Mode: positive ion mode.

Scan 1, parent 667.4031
strong (>30%): 667.4033 [C34H60NaO11+ (precursor)]
weak (<5%): 87.0450 [C4H7O2+] 345.2397 [C20H34NaO3+] 664.4534 233.1908 [C16H25O+]
Interpretation: [M+Na]+ of C34H60O11; a weak lead is CCCCCCCCc1ccc(OCCOCCOCCOCCOCCOCCOCCOCCOCCOC(C)=O)cc1 or something close to it. Another ion of the same compound would help confirm this. It comes off at 7.1 min.

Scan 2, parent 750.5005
strong (>30%): 750.4993 [C38H72NO13+ (precursor)] 87.0450 [C4H7O2+] 277.2167 [C18H29O2+] 233.1917
medium (5-30%): 219.1226 [C10H19O5+] 449.2872 278.2212 121.0649 [C8H9O+] 165.0922 [C10H13O2+] 147.0813 [C10H11O+] 175.1000 [C11H13NO+•] 133.0862 [C6H13O3+] 321.2410 131.0711 [C6H11O3+] 667.4028 177.1128 [C8H17O4+] 303.2357 668.4030 89.0614 259.2050 345.2402 234.1927
Interpretation: [M+NH4]+ of C38H68O13; a weak lead is CCCCCCCCc1ccc(OCCOCCOCCOCCOCCOCCOCCOCCOCCOCCOCCOC(C)=O)cc1 or something close to it. It comes off at 7.1 min.
Possible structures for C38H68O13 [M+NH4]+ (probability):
- CCCCCCCCc1ccc(OCCOCCOCCOCCOCCOCCOCCOCCOCCOCCOCCOC(C)=O)cc1: 0.30
- CC(=O)OCCOCCOCCOCCOCCOCCOCCOCCOCCOCCOCCOc1ccc(C(C)(C)CC(C)(C)C)cc1 (in silico): 0.11
- other: 0.59

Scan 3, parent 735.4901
strong (>30%): 277.2169 [C18H29O2+] 133.0865 [C6H13O3+] 233.1907 [C16H25O+] 89.0606 [C4H9O2+] 177.1129 [C8H17O4+]
medium (5-30%): 165.0915 [C10H13O2+] 147.0810 [C10H11O+] 278.2207 121.0655 [C8H9O+] 234.1942 259.2061 [C18H27O+] 321.2430 [C20H33O3+] 149.0966 [C10H13O+] 175.0973 [C8H15O4+] 87.0451 [C4H7O2+] 131.0711 [C6H11O3+] 209.1176 [C12H17O3+] 221.1388 [C10H21O5+] 191.1071 [C12H15O2+] 134.0900 735.4899 [C38H71O13+ (precursor)] 211.1331 [C12H19O3+]
Interpretation: [M+H]+ of C38H70O13; a weak lead is CCCCCCCCc1ccc(OCCOCCOCCOCCOCCOCCOCCOCCOCCOCCOCCOCCO)cc1 or something close to it. It comes off at 6.6 min.
Possible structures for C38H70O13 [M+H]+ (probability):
- CC(C)(C)CC(C)(C)c1ccc(OCCOCCOCCOCCOCCOCCOCCOCCOCCOCCOCCOCCO)cc1: 0.30
- CCCCCCCCc1ccc(OCCOCCOCCOCCOCCOCCOCCOCCOCCOCCOCCOCCO)cc1: 0.16
- other: 0.54

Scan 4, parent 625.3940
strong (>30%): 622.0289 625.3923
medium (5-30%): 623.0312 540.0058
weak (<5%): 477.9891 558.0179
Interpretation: Best ion formula, uncertain: C32H58NaO10+. Another ion of the same compound would help confirm this. Much of the strong signal is not assigned to this ion. It comes off at 6.9 min.

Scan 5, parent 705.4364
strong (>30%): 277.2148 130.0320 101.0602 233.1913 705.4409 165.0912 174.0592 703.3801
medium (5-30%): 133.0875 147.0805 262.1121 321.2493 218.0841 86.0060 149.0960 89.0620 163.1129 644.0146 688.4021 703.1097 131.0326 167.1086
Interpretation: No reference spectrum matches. No formula scored well. Low-mass fragments fit 163.1129 C11H15O+, 101.0602 C5H9O2+. It comes off at 7.3 min.

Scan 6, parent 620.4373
strong (>30%): 277.2165 [C18H29O2+] 133.0864 [C6H13O3+] 233.1906 [C16H25O+] 89.0604 [C4H9O2+] 165.0914 [C10H13O2+] 177.1129 [C8H17O4+] 603.4102 [C32H59O10+]
medium (5-30%): 121.0653 [C8H9O+] 620.4357 [C32H62NO10+ (precursor)] 147.0807 [C10H11O+] 540.0055 278.2198 209.1172 [C12H17O3+] 491.2843 149.0965 [C10H13O+] 321.2424 [C20H33O3+] 234.1942 604.4130 221.1379 259.2060 [C18H27O+] 134.0893 477.9897
Interpretation: [M+NH4]+ of C32H58O10; best candidate, uncertain: Igepal CA, CC(C)(C)CC(C)(C)c1ccc(OCCOCCOCCOCCOCCOCCOCCOCCOCCO)cc1. Likely class: Benzene and substituted derivatives. It comes off at 6.8 min.
Possible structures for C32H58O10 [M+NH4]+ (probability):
- Igepal CA, CC(C)(C)CC(C)(C)c1ccc(OCCOCCOCCOCCOCCOCCOCCOCCOCCO)cc1: 0.56
- CCCCCCCCc1ccc(OCCOCCOCCOCCOCCOCCOCCOCCOCCO)cc1: 0.13
- other: 0.31

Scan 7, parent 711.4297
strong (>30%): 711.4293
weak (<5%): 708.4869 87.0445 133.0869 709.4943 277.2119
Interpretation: Ion formula C36H64NaO12+; adduct and structure open. Another ion of the same compound would help confirm this. It comes off at 7.1 min.

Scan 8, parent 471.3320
strong (>30%): 233.1905 [C16H25O+] 121.0653 [C8H9O+] 277.2166 [C18H29O2+] 165.0915 [C10H13O2+] 133.0865 89.0605 147.0810 [C10H11O+]
medium (5-30%): 234.1941 209.1177 [C12H17O3+] 278.2201 359.2066 [C18H31O7+] 177.1151 149.0968 [C10H13O+] 122.0688 93.0707 [C7H9+] 135.0811 [C9H11O+] 166.0950 163.1123 [C11H15O+]
weak (<5%): 159.1171 [C12H15+] 119.0860 [C9H11+] 150.0682 119.0495 [C8H7O+]
Interpretation: [M+H]+ of C26H46O7; best candidate, uncertain: CC(C)(C)CC(C)(C)c1ccc(OCCOCCOCCOCCOCCOCCO)cc1. Likely class: Benzene and substituted derivatives. It comes off at 6.6 min.
Possible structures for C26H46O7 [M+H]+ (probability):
- CC(C)(C)CC(C)(C)c1ccc(OCCOCCOCCOCCOCCOCCO)cc1: 0.64
- other: 0.36

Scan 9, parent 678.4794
strong (>30%): 291.2316 [C19H31O2+] 133.0862 [C6H13O3+] 247.2061 [C17H27O+] 177.1119 [C8H17O4+] 678.4802 [C35H68NO11+ (precursor)] 89.0605 [C4H9O2+]
medium (5-30%): 661.4545 [C35H65O11+] 165.0913 [C10H13O2+] 335.2582 [C21H35O3+] 121.0645 [C8H9O+] 147.0818 [C10H11O+] 662.4560 292.2360 535.3093 248.2098 209.1152 175.0955 191.1058 87.0443 [C4H7O2+] 131.0719 211.1314 273.2182
Interpretation: [M+NH4]+ of C35H64O11; a weak lead is CCCCCCCCCc1ccc(OCCOCCOCCOCCOCCOCCOCCOCCOCCOCCO)cc1 or something close to it. It comes off at 6.9 min.
Possible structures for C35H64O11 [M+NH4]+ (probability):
- CCCCCCCCCc1ccc(OCCOCCOCCOCCOCCOCCOCCOCCOCCOCCO)cc1: 0.27
- CCCCCCC(C)(C)c1ccc(OCCOCCOCCOCCOCCOCCOCCOCCOCCOCCO)cc1: 0.16
- CC(C)CC(C)CC(C)c1ccc(OCCOCCOCCOCCOCCOCCOCCOCCOCCOCCO)cc1: 0.04
- other: 0.53

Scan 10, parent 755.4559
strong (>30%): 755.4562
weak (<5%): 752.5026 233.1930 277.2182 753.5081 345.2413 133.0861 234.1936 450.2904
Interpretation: Ion formula C38H68NaO13+; adduct and structure open. Another ion of the same compound would help confirm this. It comes off at 7.1 min.

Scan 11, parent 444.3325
strong (>30%): 121.0653 [C8H9O+] 165.0916 [C10H13O2+] 315.1796 277.2166 133.0852 233.1901 [C16H25O+]
medium (5-30%): 209.1176 [C12H17O3+] 89.0607 147.0814 [C10H11O+] 122.0681 316.1836 135.0803 [C9H11O+] 278.2222 156.0762 93.0718 234.1920 337.1624 149.0972 [C10H13O+] 177.1125 119.0862 [C9H11+] 91.0545 [C7H7+] 178.1282
Interpretation: [M+NH4]+ of C24H42O6; best candidate, uncertain: CC(C)(C)CC(C)(C)c1ccc(OCCOCCOCCOCCOCCO)cc1. Likely class: Benzene and substituted derivatives. It comes off at 6.8 min.
Possible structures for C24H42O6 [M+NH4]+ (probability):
- CC(C)(C)CC(C)(C)c1ccc(OCCOCCOCCOCCOCCO)cc1: 0.67
- CCCCCC(C)(C)c1ccc(OCCOCCOCCOCCOCCO)cc1: 0.04
- other: 0.29

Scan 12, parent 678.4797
strong (>30%): 133.0858 [C6H13O3+] 291.2316 [C19H31O2+] 247.2067 [C17H27O+] 177.1133 [C8H17O4+] 89.0602 [C4H9O2+] 678.4768 [C35H68NO11+ (precursor)]
medium (5-30%): 165.0911 [C10H13O2+] 661.4517 [C35H65O11+] 147.0824 292.2342 121.0639 335.2576 662.4613 209.1173 [C12H17O3+] 248.2115 300.2528 221.1401 149.0959 [C10H13O+] 175.0974 [C8H15O4+] 90.0553 134.0883 535.3134 [C26H47O11+]
Interpretation: Best ion formula, uncertain: C35H68NO11+. It comes off at 7.0 min.

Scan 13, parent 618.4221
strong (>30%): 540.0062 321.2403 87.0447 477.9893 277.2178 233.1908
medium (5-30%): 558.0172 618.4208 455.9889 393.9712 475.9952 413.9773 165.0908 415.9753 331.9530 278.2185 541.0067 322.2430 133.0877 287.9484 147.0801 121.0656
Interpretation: Ion formula C32H60NO10+; adduct and structure open. Much of the strong signal is not assigned to this ion. It comes off at 7.2 min.

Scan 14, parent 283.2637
strong (>30%): 107.0861 [C8H11+] 121.1016 [C9H13+] 135.1171 [C10H15+] 93.0704 [C7H9+] 95.0860 [C7H11+] 149.1325 [C11H17+] 97.1017 [C7H13+] 83.0863 [C6H11+] 97.0658 [C6H9O+] 109.1019 [C8H13+] 69.0707 [C5H9+] 81.0711 111.0812 [C7H11O+] 79.0553 [C6H7+] 139.1122 [C9H15O+] 163.1485
medium (5-30%): 153.1273 [C10H17O+] 125.0962 [C8H13O+] 177.1638 111.1176 [C8H15+] 247.2415 67.0551 [C5H7+]
Interpretation: Ion C18H35O2+, likely [M+H]+ of C18H34O2; structure open. Likely class: Fatty Acyls. It comes off at 7.1 min.

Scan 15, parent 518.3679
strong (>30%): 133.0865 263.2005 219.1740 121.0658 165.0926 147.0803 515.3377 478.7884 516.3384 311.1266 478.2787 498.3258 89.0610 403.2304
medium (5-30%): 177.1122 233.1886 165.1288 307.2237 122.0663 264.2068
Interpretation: Best ion formula, uncertain: C27H52NO8+. A better scan would help confirm this. It comes off at 6.5 min.

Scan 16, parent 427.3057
strong (>30%): 121.0653 [C8H9O+] 233.1906 [C16H25O+] 165.0915 [C10H13O2+]
medium (5-30%): 89.0606 133.0864 277.2162 [C18H29O2+] 147.0812 [C10H11O+] 315.1806 [C16H27O6+] 209.1173 [C12H17O3+] 234.1940 93.0707 [C7H9+] 122.0688 149.0963 [C10H13O+] 177.1254 166.0947
weak (<5%): 135.0818 [C9H11O+] 150.0677 278.2198 119.0500 [C8H7O+] 119.0862 [C9H11+] 163.1124 [C11H15O+] 159.1175
Interpretation: [M+H]+ of C24H42O6; best candidate, uncertain: CC(C)(C)CC(C)(C)c1ccc(OCCOCCOCCOCCOCCO)cc1. Likely class: Benzene and substituted derivatives. It comes off at 6.7 min.
Possible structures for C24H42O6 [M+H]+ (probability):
- CC(C)(C)CC(C)(C)c1ccc(OCCOCCOCCOCCOCCO)cc1: 0.65
- CCCCCC(C)(C)c1ccc(OCCOCCOCCOCCOCCO)cc1: 0.04
- other: 0.31

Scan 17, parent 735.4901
strong (>30%): 277.2168 [C18H29O2+] 133.0864 [C6H13O3+] 233.1906 [C16H25O+] 89.0606 [C4H9O2+] 177.1128 [C8H17O4+]
medium (5-30%): 165.0915 [C10H13O2+] 121.0653 [C8H9O+] 278.2204 147.0809 [C10H11O+] 234.1939 259.2063 [C18H27O+] 321.2426 [C20H33O3+] 149.0966 [C10H13O+] 131.0708 [C6H11O3+] 175.0972 [C8H15O4+] 87.0451 [C4H7O2+] 209.1175 [C12H17O3+] 191.1072 [C12H15O2+] 221.1386 [C10H21O5+] 134.0900 735.4885 [C38H71O13+ (precursor)] 193.1228 [C12H17O2+]
Interpretation: [M+H]+ of C38H70O13; a weak lead is CCCCCCCCc1ccc(OCCOCCOCCOCCOCCOCCOCCOCCOCCOCCOCCOCCO)cc1 or something close to it. It comes off at 6.6 min.
Possible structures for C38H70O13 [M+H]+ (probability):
- CC(C)(C)CC(C)(C)c1ccc(OCCOCCOCCOCCOCCOCCOCCOCCOCCOCCOCCOCCO)cc1: 0.30
- CCCCCCCCc1ccc(OCCOCCOCCOCCOCCOCCOCCOCCOCCOCCOCCOCCO)cc1: 0.16
- other: 0.54

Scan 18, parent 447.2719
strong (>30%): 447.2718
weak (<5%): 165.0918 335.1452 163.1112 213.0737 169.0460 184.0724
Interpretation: Best ion formula, uncertain: C24H40NaO6+. A better scan would help confirm this. It comes off at 7.3 min.

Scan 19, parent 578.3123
strong (>30%): 578.3127 [C29H49NNaO7S+ (precursor)]
medium (5-30%): 519.3292 [C28H48NaO7+]
weak (<5%): 277.2192 520.3298 233.1924 165.0922 [C10H13O2+] 575.4069 133.0872
Interpretation: Best ion formula, uncertain: C29H49NNaO7S+. Another ion of the same compound would help confirm this. It comes off at 7.4 min.

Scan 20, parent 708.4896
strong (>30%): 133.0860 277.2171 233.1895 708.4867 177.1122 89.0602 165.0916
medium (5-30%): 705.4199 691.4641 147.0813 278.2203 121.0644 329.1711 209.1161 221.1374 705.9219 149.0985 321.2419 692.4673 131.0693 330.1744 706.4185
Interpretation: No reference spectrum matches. No formula scored well. Losses from the precursor: NH3 to 691.4641. Low-mass fragments fit 133.0860 C6H13O3+, 89.0602 C4H9O2+. Commonly read as 133.0860 (polyethylene glycol unit), 89.0602 (polyethylene glycol unit), though other structures fit. It comes off at 6.9 min.

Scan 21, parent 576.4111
strong (>30%): 277.2167 [C18H29O2+] 233.1905 [C16H25O+] 133.0864 [C6H13O3+] 165.0913 [C10H13O2+] 89.0605 [C4H9O2+] 177.1126 [C8H17O4+] 121.0653 [C8H9O+] 559.3836 [C30H55O9+]
medium (5-30%): 447.2588 [C22H39O9+] 147.0809 [C10H11O+] 278.2202 209.1178 [C12H17O3+] 234.1937 576.4109 [C30H58NO9+ (precursor)] 321.2430 560.3865 149.0964 [C10H13O+] 221.1391 [C10H21O5+] 259.2057 [C18H27O+] 448.2621 134.0899 191.1069 [C12H15O2+]
Interpretation: [M+NH4]+ of C30H54O9; best candidate, uncertain: Anapoe-X-114, CC(C)(C)CC(C)(C)c1ccc(OCCOCCOCCOCCOCCOCCOCCOCCO)cc1. Likely class: Benzene and substituted derivatives. It comes off at 6.7 min.
Possible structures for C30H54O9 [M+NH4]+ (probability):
- Anapoe-X-114, CC(C)(C)CC(C)(C)c1ccc(OCCOCCOCCOCCOCCOCCOCCOCCO)cc1: 0.59
- other: 0.41

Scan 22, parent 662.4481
strong (>30%): 87.0451 [C4H7O2+] 662.4483 [C34H64NO11+ (precursor)] 277.2164 [C18H29O2+] 233.1908 [C16H25O+]
medium (5-30%): 219.1241 [C10H19O5+] 165.0924 [C10H13O2+] 278.2202 133.0864 [C6H13O3+] 147.0812 [C10H11O+] 131.0698 [C6H11O3+] 89.0608 [C4H9O2+] 121.0655 [C8H9O+] 209.1154 234.1957 321.2442 [C20H33O3+] 177.1097 88.0475 175.0969 [C8H15O4+] 149.0967 [C10H13O+]
weak (<5%): 263.1468 191.1071 [C12H15O2+] 163.1120 [C11H15O+]
Interpretation: [M+NH4]+ of C34H60O11; a weak lead is CCCCCCCCc1ccc(OCCOCCOCCOCCOCCOCCOCCOCCOCCOC(C)=O)cc1 or something close to it. It comes off at 7.2 min.
Possible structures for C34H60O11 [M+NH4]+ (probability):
- CCCCCCCCc1ccc(OCCOCCOCCOCCOCCOCCOCCOCCOCCOC(C)=O)cc1: 0.22
- CC(=O)OCCOCCOCCOCCOCCOCCOCCOCCOCCOc1ccc(C(C)(C)CC(C)(C)C)cc1 (in silico): 0.06
- other: 0.72

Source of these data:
Organism or sample type: Homo sapiens
Acquired on: maXis
Preparation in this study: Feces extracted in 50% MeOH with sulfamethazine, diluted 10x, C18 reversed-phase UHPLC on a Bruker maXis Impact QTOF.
Sample: method: C18 RP-UHPLC, Bruker maXis Impact; material: feces; clinical group: HIV infection with opioid and methamphetamine addiction; treatment: with buffer; extract: 50% methanol
Title: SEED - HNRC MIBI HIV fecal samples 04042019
Tags: CMI, SEED, HIV, fecal, Human
